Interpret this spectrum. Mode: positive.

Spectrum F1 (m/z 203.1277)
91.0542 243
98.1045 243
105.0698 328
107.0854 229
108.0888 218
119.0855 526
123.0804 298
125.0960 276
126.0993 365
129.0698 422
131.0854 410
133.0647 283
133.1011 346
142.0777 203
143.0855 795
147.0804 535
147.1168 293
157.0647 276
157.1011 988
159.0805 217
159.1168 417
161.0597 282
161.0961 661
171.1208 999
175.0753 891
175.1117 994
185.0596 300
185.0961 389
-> Composition C10H19O4+; not identified further. A better scan would help confirm this. Observed at 314 s.

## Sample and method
Mass spectrometer: Orbitrap Exploris 120
Preparation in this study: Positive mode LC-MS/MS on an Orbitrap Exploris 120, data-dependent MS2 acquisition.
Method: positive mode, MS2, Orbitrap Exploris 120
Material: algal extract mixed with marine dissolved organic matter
Data set: DOM Interlab LCMS Study - Lab 19
